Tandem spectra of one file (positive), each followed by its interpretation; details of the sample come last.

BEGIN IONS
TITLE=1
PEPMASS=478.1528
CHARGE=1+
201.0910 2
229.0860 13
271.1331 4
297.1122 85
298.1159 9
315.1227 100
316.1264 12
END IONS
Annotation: Tentative composition C23H28NO8S+. Observed at 4.8 min.
Annotated peaks: 229.0860 = C14H13O3+ | 297.1122 = C18H17O4+ (loss of C5H11NO4S) | 315.1227 = C18H19O5+ (loss of C5H9NO3S)

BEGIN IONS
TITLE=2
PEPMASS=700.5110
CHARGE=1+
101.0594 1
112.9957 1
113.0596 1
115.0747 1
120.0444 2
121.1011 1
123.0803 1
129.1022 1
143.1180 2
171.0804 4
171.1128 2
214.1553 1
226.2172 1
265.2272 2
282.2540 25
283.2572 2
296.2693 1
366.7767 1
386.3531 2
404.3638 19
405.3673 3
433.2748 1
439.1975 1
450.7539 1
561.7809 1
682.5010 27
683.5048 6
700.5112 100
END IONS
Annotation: Neutral losses: H2O to 682.5010. By mass alone: 171.1128 C8H15N2O2+, 143.1180 C7H15N2O+. Ranked ion formulas (unconfirmed): C37H70N3O9+ 0.42. Observed at 5.4 min.

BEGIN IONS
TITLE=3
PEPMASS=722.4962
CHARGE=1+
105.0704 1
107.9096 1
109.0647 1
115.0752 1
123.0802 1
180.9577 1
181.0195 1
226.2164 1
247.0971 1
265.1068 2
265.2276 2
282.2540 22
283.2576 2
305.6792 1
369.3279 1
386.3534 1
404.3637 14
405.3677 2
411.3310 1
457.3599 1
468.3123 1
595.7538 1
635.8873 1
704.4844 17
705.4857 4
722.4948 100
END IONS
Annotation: Neutral losses: H2O to 704.4844. By mass alone: 105.0704 C8H9+. Observed at 5.4 min.

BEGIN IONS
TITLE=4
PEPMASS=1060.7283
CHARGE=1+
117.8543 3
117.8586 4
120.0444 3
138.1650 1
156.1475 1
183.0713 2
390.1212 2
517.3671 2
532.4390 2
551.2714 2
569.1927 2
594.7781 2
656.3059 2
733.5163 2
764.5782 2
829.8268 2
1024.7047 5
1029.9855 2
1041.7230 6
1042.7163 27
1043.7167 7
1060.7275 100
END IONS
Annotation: Neutral losses: H2O to 1042.7163, 2 H2O to 1024.7047. Observed at 5.8 min.

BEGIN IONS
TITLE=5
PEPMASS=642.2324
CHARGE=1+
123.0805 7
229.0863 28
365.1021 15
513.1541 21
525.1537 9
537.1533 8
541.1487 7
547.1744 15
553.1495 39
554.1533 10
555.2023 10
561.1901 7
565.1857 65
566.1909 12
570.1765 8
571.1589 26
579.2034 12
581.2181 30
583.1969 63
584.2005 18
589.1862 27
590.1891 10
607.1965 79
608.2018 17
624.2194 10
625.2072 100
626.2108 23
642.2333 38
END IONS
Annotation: Neutral losses: NH3 to 625.2072, H2O + NH3 to 607.1965. By mass alone: 123.0805 C8H11O+. Observed at 6.1 min.

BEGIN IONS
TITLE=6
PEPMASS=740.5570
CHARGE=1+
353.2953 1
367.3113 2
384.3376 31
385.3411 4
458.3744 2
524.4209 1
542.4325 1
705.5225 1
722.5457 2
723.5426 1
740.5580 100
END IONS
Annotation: Ranked ion formulas (unconfirmed): C44H74N3O6+ 0.20. Observed at 6.2 min.

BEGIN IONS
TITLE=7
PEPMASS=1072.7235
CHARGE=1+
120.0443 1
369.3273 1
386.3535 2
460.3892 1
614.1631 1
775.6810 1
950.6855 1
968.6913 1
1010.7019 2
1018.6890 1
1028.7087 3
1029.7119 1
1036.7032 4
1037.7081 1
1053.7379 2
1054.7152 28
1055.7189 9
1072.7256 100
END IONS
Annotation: Neutral losses: H2O to 1054.7152, 2 H2O to 1036.7032. Observed at 6.3 min.

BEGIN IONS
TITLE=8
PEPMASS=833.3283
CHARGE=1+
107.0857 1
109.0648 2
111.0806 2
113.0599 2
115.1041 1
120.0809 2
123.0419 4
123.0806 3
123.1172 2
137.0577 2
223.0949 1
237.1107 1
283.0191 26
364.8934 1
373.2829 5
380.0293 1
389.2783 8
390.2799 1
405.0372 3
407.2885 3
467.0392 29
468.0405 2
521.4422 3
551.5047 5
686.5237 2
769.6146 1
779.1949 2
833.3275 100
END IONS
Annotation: By mass alone: 123.1172 C9H15+, 123.0806 C8H11O+, 120.0809 C8H10N+, 113.0599 C6H9O2+, 111.0806 C7H11O+, 109.0648 C7H9O+. Observed at 8.1 min.

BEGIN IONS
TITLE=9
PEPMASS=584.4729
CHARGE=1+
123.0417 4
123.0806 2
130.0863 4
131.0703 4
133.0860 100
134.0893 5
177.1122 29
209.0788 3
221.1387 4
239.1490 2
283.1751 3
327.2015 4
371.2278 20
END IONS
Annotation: Tentative composition C30H66NO9+. Likely class: Organooxygen compounds. Observed at 8.2 min.
Possible structures for C30H62O9 [M+NH4]+ (probability): CCCCCCCCCCCCCCOCCOCCOCCOCCOCCOCCOCCOCCO 0.47 | not listed 0.53
Annotated peaks: 133.0860 = C6H13O3+ | 177.1122 = C8H17O4+ | 221.1387 = C10H21O5+ | 371.2278 = C16H35O9+

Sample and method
Acquired on: Q Exactive
Method: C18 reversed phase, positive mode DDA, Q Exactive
Run type: pooled QC
Dataset: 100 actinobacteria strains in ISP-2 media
